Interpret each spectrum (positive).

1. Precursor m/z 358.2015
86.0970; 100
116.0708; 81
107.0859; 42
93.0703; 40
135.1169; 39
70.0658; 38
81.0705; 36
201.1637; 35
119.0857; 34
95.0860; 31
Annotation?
Ion formula probably C21H28NO4+. A better scan would help confirm this. Estimated probability 0.70. It comes off at 8.6 min.
Annotated peaks: 70.0658: C4H8N+; 81.0705: C6H9+; 86.0970: C5H12N+; 93.0703: C7H9+; 95.0860: C7H11+; 107.0859: C8H11+; 116.0708: C5H10NO2+; 119.0857: C9H11+; 135.1169: C10H15+; 201.1637: C15H21+

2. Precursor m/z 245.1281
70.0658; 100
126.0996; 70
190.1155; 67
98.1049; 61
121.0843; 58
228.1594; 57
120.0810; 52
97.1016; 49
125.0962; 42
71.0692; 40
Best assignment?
Ion formula probably C14H17N2O2+. Some main peaks are unassigned, so the spectrum may be mixed. It comes off at 8.7 min.

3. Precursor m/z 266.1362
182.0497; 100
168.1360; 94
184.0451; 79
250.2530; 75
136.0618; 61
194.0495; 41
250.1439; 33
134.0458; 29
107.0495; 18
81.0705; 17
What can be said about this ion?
Ion formula probably C12H21NNaO4+. A better scan would help confirm this. Some main peaks are unassigned, so the spectrum may be mixed. It comes off at 8.8 min.

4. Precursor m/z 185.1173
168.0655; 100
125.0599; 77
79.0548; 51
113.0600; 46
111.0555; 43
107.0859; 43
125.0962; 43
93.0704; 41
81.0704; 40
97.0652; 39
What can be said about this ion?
C10H17O3+; most likely C10H16O3 as [M+H]+. No structure assigned. Estimated probability 0.84. It comes off at 8.8 min.
Annotated peaks: 79.0548: C6H7+; 81.0704: C6H9+; 93.0704: C7H9+ (C3H8O3 lost); 97.0652: C6H9O+ (C4H8O2 lost); 107.0859: C8H11+ (C2H6O3 lost); 113.0600: C6H9O2+ (C4H8O lost); 125.0599: C7H9O2+ (C3H8O lost); 125.0962: C8H13O+ (C2H4O2 lost)

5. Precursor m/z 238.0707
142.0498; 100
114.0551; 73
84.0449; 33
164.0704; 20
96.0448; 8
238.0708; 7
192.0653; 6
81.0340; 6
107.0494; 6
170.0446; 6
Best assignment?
[M+H]+ of C11H11NO5; best candidate, uncertain: O=C(CN1C(=O)CCC1C(=O)O)c1ccco1. Likely class: Carboxylic acids and derivatives. Estimated probability 0.69. It comes off at 8.7 min.
Annotated peaks: 81.0340: C5H5O+; 84.0449: C4H6NO+; 96.0448: C5H6NO+; 107.0494: C7H7O+; 114.0551: C5H8NO2+; 142.0498: C6H8NO3+ (C5H4O2 lost); 164.0704: C9H10NO2+ (C2H2O3 lost); 170.0446: C7H8NO4+ (C4H4O lost); 192.0653: C10H10NO3+ (CH2O2 lost); 238.0708: C11H12NO5+ precursor
Chance of each structure for C11H11NO5 [M+H]+: 69% O=C(CN1C(=O)CCC1C(=O)O)c1ccco1; 31% none of these

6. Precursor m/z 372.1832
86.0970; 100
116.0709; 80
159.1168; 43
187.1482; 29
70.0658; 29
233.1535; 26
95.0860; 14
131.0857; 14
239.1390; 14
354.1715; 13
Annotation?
Ion formula probably C21H26NO5+. Estimated probability 0.78. It comes off at 8.7 min.
Annotated peaks: 70.0658: C4H8N+; 86.0970: C5H12N+; 95.0860: C7H11+; 116.0709: C5H10NO2+; 131.0857: C10H11+; 159.1168: C12H15+; 187.1482: C14H19+; 233.1535: C15H21O2+; 354.1715: C21H24NO4+ (H2O lost)

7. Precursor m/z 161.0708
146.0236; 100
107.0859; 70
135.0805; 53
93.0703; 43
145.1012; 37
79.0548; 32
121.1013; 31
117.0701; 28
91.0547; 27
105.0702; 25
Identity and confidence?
Ion formula probably C9H9N2O+. Some main peaks are unassigned, so the spectrum may be mixed. It comes off at 8.8 min.

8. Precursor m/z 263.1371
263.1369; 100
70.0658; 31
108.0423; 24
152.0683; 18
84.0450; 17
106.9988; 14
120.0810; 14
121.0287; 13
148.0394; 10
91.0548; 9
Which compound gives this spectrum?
Ion formula probably C12H20N2NaO3+. A better scan would help confirm this. Estimated probability 0.62. It comes off at 8.6 min.
Annotated peaks: 70.0658: C4H8N+; 84.0450: C4H6NO+; 91.0548: C7H7+; 108.0423: C4H7NNaO+; 120.0810: C8H10N+; 121.0287: C7H5O2+; 152.0683: C6H11NNaO2+; 263.1369: C12H20N2NaO3+ precursor
Chance of each structure for C12H20N2O3 [M+Na]+: 15% 1-[1-[1-(2-oxopyrrolidin-1-yl)ethoxy]ethyl]pyrrolidin-2-one, CC(OC(C)N1CCCC1=O)N1CCCC1=O; 4% C=C(C)C(=O)NC(C)OC(C)NC(=O)C(=C)C; 81% none of these

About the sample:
Organism or sample type: Streptomyces clavuligerus
Acquired on: Q Exactive
Study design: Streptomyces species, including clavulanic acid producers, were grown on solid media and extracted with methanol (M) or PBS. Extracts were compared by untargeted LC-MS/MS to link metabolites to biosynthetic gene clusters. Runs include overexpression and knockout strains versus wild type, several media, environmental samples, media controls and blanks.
Extract: methanol
Genotype: nocE overexpression
Title: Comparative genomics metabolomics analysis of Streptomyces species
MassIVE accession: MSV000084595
